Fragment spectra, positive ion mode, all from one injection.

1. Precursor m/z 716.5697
82.066, 8 [C5H8N+] | 95.086, 5 [C7H11+] | 252.269, 19 [C17H34N+] | 264.269, 100 [C18H34N+] | 272.259, 4 [C16H34NO2+] | 282.280, 6 [C18H36NO+] | 506.492, 4 [C33H64NO2+] | 518.493, 22 [C34H64NO2+] | 536.503, 10 [C34H66NO3+]
Interpretation: Likely the lipid HexCer 34:1;O3 (C40H77NO9, [M+H]+). Confidence 0.71. tR 764 s.

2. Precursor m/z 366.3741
71.086, 32 [C5H11+] | 81.070, 41 [C6H9+] | 83.086, 73 [C6H11+] | 85.101, 21 [C6H13+] | 93.070, 16 [C7H9+] | 95.086, 44 [C7H11+] | 97.065, 25 [C6H9O+] | 97.101, 67 [C7H13+] | 100.076, 20 [C5H10NO+] | 107.085, 21 [C8H11+] | 109.101, 29 [C8H13+] | 111.081, 18 [C7H11O+] | 111.117, 24 [C8H15+] | 114.091, 14 [C6H12NO+] | 121.101, 26 | 123.117, 14 [C9H15+] | 135.117, 34 | 149.133, 19 [C11H17+] | 163.148, 18 [C12H19+] | 331.336, 33 [C24H43+ (loss of H2O + NH3)] | 349.347, 51 [C24H45O+ (loss of NH3)] | 366.374, 100 [precursor]
Interpretation: Likely formula C24H47NO ([M+H]+, ion C24H48NO+). Class: Fatty Acyls. Confidence 0.93. tR 776 s.

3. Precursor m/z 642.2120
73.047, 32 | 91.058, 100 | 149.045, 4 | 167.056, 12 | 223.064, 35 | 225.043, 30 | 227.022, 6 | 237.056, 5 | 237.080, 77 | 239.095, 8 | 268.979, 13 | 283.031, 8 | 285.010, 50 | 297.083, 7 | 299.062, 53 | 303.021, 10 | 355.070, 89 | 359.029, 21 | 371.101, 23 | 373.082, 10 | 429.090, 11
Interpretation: Likely siloxane background ion. Confidence 0.95. tR 771 s.

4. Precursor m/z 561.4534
79.055, 42 [C6H7+] | 81.070, 88 [C6H9+] | 83.086, 23 [C6H11+] | 91.054, 28 [C7H7+] | 93.070, 49 [C7H9+] | 95.086, 100 [C7H11+] | 97.102, 23 [C7H13+] | 107.086, 35 [C8H11+] | 109.101, 50 [C8H13+] | 119.086, 29 [C9H11+] | 121.102, 51 | 123.117, 33 [C9H15+] | 133.102, 39 | 135.117, 70 | 137.133, 25 [C10H17+] | 147.117, 23 [C11H15+] | 149.133, 33 [C11H17+] | 215.179, 43 [C16H23+] | 248.135, 26 | 307.228, 36 [C19H31O3+] | 311.259, 59 [C19H35O3+] | 543.448, 24
Interpretation: Best ion formula, uncertain: C35H61O5+. tR 734 s.

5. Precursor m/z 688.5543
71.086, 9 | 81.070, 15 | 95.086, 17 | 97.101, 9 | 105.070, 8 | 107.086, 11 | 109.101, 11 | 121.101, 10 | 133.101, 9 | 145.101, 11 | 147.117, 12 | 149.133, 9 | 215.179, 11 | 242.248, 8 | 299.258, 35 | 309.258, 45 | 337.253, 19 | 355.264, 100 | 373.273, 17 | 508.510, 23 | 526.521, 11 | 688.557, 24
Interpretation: Fragments with one fitting formula: 149.133 C11H17+, 147.117 C11H15+, 145.101 C11H13+, 109.101 C8H13+, 107.086 C8H11+, 105.070 C8H9+, 97.101 C7H13+, 95.086 C7H11+, 81.070 C6H9+, 71.086 C5H11+. Tentative formulas, best first: C42H74NO6+ 0.40. tR 756 s.

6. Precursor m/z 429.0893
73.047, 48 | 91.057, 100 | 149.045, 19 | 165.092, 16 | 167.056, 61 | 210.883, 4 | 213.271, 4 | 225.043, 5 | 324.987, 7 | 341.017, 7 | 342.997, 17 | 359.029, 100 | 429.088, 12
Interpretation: Likely siloxane background ion. Confidence 0.95. tR 739 s.

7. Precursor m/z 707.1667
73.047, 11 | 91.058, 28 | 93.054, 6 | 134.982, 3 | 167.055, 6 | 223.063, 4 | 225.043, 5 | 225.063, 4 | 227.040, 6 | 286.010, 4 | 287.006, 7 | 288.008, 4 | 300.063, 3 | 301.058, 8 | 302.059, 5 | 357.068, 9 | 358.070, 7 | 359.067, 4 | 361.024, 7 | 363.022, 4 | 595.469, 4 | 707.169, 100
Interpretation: Fragments with one fitting formula: 93.054 C3H9O3+. tR 739 s.

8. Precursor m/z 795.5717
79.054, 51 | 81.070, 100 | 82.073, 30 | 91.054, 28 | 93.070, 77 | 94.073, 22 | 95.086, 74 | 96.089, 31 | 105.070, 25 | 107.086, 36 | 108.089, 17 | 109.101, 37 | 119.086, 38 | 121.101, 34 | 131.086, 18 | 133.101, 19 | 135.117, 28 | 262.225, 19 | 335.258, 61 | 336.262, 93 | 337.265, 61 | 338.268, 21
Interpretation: Fragments with one fitting formula: 131.086 C10H11+, 119.086 C9H11+, 109.101 C8H13+, 107.086 C8H11+, 105.070 C8H9+, 95.086 C7H11+, 93.070 C7H9+, 91.054 C7H7+, 81.070 C6H9+, 79.054 C6H7+. tR 753 s.

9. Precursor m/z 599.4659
71.038, 5 | 81.070, 20 [C6H9+] | 95.086, 16 [C7H11+] | 107.001, 7 | 107.086, 9 [C8H11+] | 109.101, 7 [C8H13+] | 112.927, 6 | 177.218, 6 | 205.128, 7 | 413.025, 7 | 599.463, 100 [precursor]
Interpretation: Best ion formula, uncertain: C36H64NaO5+. A better scan would help confirm this. Confidence 0.71. tR 737 s.

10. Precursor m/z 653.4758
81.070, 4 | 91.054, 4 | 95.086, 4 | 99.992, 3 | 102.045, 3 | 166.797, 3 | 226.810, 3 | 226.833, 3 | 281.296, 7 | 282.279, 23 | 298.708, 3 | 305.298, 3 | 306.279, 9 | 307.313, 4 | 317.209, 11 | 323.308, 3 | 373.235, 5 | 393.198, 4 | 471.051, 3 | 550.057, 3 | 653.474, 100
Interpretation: Best ion formula, uncertain: C39H66NaO6+. This spectrum alone may not be enough to confirm it. tR 759 s.

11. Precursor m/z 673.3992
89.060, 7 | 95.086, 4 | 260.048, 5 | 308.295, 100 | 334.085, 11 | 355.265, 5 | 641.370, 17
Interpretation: Fragments with one fitting formula: 89.060 C4H9O2+. Tentative formulas, best first: C37H58N2O7P+ 0.09. tR 735 s.

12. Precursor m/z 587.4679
79.055, 38 [C6H7+] | 81.070, 91 [C6H9+] | 83.086, 30 [C6H11+] | 91.054, 20 [C7H7+] | 93.070, 47 [C7H9+] | 95.085, 63 [C7H11+] | 105.070, 25 [C8H9+] | 107.086, 37 [C8H11+] | 109.101, 35 [C8H13+] | 119.086, 35 [C9H11+] | 121.101, 36 | 131.086, 27 [C10H11+] | 133.101, 32 | 135.117, 30 | 145.101, 22 [C11H13+] | 147.117, 26 [C11H15+] | 149.133, 20 [C11H17+] | 159.117, 23 [C12H15+] | 161.133, 19 [C12H17+] | 309.243, 19 [C19H33O3+] | 569.455, 30 [C37H61O4+ (loss of H2O)] | 587.470, 100 [precursor]
Interpretation: Likely formula C37H62O5 ([M+H]+, ion C37H63O5+). Confidence 0.87. tR 740 s.

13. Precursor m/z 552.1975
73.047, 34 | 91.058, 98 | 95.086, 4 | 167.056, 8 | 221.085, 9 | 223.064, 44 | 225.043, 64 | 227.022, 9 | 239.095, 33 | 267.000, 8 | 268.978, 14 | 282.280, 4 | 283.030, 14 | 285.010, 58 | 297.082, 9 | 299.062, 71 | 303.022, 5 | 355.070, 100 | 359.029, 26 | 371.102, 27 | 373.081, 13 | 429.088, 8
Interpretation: Likely siloxane background ion. Confidence 0.95. tR 765 s.

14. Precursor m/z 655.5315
81.070, 16 [C6H9+] | 93.070, 15 [C7H9+] | 95.086, 16 [C7H11+] | 105.070, 13 [C8H9+] | 107.086, 14 [C8H11+] | 109.101, 19 [C8H13+] | 119.086, 11 [C9H11+] | 121.101, 12 | 133.102, 10 | 145.101, 64 [C11H13+] | 147.116, 17 [C11H15+] | 149.133, 29 [C11H17+] | 159.117, 17 [C12H15+] | 199.148, 20 [C15H19+] | 201.164, 14 [C15H21+] | 213.164, 13 [C16H21+] | 215.180, 13 [C16H23+] | 227.144, 22 [C16H19O+] | 245.154, 17 [C16H21O2+] | 309.258, 96 [C23H33+] | 337.252, 52 [C24H33O+] | 355.263, 100 [C24H35O2+]
Interpretation: Likely formula C42H70O5 ([M+H]+, ion C42H71O5+). Class: Steroids and steroid derivatives. Confidence 0.86. tR 751 s.
Chance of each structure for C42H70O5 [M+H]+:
0.15 12-keto lithocholic acid-oleic acid, CCCCCCCCC=CCCCCCCCC(=O)OC1CCC2(C)C(CCC3C2CC(=O)C2(C)C(C(C)CCC(=O)O)CCC32)C1 (in silico)
0.85 something else

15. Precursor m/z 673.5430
81.070, 10 [C6H9+] | 93.070, 8 [C7H9+] | 95.086, 10 [C7H11+] | 105.070, 8 [C8H9+] | 107.086, 9 [C8H11+] | 109.101, 11 [C8H13+] | 125.096, 8 [C8H13O+] | 133.101, 8 | 135.117, 7 | 145.101, 29 [C11H13+] | 147.117, 12 [C11H15+] | 149.132, 13 [C11H17+] | 159.117, 10 [C12H15+] | 161.133, 8 [C12H17+] | 199.149, 11 [C15H19+] | 201.164, 8 [C15H21+] | 213.165, 7 [C16H21+] | 227.144, 14 [C16H19O+] | 245.154, 13 [C16H21O2+] | 309.258, 51 [C23H33+] | 337.253, 33 [C24H33O+] | 355.264, 100 [C24H35O2+]
Interpretation: Likely formula C42H72O6 ([M+H]+, ion C42H73O6+). Class: Steroids and steroid derivatives. Confidence 0.77. tR 749 s.
Chance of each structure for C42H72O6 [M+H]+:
0.09 CCCCCCC(O)CCCCCCCCCCC(=O)OC1CCC2(C)C(CCC3C2CC(=O)C2(C)C(C(C)CCC(=O)O)CCC32)C1 (in silico)
0.03 CCCCCCCCC=CCCCCCCCC(=O)OC1CCC2(C)C(C1)CC(O)C1C2CC(O)C2(C)C(C(C)CCC(=O)O)CCC12
0.88 something else

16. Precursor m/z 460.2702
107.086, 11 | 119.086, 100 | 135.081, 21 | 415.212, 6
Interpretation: Tentative formulas, best first: C26H38NO6+ 0.85. If C26H38NO6+: assigned ions: 415.212 C24H31O6+, 135.081 C9H11O+, 119.086 C9H11+, 107.086 C8H11+. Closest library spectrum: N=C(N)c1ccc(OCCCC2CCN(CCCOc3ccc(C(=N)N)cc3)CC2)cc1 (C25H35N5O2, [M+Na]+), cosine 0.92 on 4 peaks; too weak to name it. tR 746 s.

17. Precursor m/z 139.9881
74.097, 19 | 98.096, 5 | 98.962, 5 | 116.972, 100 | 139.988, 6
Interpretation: Likely inorganic or metal-containing ion. A better scan would help confirm this. Confidence 0.78. tR 757 s.

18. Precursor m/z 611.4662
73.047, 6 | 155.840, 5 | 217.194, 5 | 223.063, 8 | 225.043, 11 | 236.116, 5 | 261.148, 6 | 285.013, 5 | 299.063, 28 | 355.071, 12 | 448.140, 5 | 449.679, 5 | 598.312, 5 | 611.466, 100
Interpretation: Likely siloxane background ion. Confidence 0.95. tR 768 s.

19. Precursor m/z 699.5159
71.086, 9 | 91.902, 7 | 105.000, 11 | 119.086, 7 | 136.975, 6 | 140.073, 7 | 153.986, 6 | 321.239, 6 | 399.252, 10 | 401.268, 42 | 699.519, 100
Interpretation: Fragments with one fitting formula: 119.086 C9H11+, 71.086 C5H11+. tR 775 s.

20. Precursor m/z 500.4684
70.065, 9 [C4H8N+] | 81.070, 10 [C6H9+] | 83.086, 7 [C6H11+] | 95.086, 17 [C7H11+] | 97.101, 6 [C7H13+] | 109.101, 7 [C8H13+] | 198.222, 13 [C13H28N+] | 210.222, 31 [C14H28N+] | 228.232, 34 [C14H30NO+] | 272.258, 9 [C16H34NO2+] | 464.446, 7 [C30H58NO2+ (loss of 2 H2O)] | 482.457, 100 [C30H60NO3+ (loss of H2O)]
Interpretation: A weak lead: Cer 30:0;O3, C30H61NO4, [M+H]+. Confidence 0.50. tR 746 s.

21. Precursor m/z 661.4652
89.921, 3 | 103.955, 3 | 109.101, 3 [C8H13+] | 137.060, 4 [C8H9O2+] | 212.884, 3 | 349.199, 38 [C18H30NaO5+] | 405.225, 17 [C21H34NaO6+] | 661.464, 100 [precursor]
Interpretation: Tentatively CCCCCC(O)C=CC1C(O)CC(O)C1CC=CCC(=O)OC(CO)COC(=O)CCCCCCCCCCCCC(C)C or a related isomer (C37H66O8, [M+Na]+). Class: Fatty Acyls. Confidence 0.51. tR 775 s.
Chance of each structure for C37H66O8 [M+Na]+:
0.16 CCCCCC(O)C=CC1C(O)CC(O)C1CC=CCC(=O)OCC(O)COC(=O)CCCCCCCCCCCCC(C)C
0.09 CCCCCCCCCCCCCCCC(=O)OCC(O)COC(=O)CC=CCC1C(O)CC(O)C1C=CC(O)CCCCC
0.03 CCCCCC(O)C=CC1C(O)CC(O)C1CC=CCC(=O)OC(CO)COC(=O)CCCCCCCCCCCCC(C)C
0.03 CCCCCCCCCCCCCCCC(=O)OCC(CO)OC(=O)CC=CCC1C(O)CC(O)C1C=CC(O)CCCCC
0.69 something else

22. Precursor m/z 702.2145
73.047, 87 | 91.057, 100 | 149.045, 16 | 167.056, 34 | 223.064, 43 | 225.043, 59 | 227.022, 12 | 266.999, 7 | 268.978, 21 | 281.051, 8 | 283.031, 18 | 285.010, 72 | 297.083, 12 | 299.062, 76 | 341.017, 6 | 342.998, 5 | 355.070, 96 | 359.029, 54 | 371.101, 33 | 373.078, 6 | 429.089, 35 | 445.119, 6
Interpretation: Likely siloxane background ion. Confidence 0.95. tR 738 s.

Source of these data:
The study covers: Homo sapiens, Solanum lycopersicum
Mass spectrometer: Q Exactive
Study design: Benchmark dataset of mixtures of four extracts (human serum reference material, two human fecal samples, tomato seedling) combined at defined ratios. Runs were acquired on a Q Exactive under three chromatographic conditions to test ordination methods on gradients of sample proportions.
Extract: 70/30 methanol/water, SPE
Group: mixture percent fecal 1_fecal 2_tomato_serum: 20_40_20_20
Material: mixture of extracts
Method: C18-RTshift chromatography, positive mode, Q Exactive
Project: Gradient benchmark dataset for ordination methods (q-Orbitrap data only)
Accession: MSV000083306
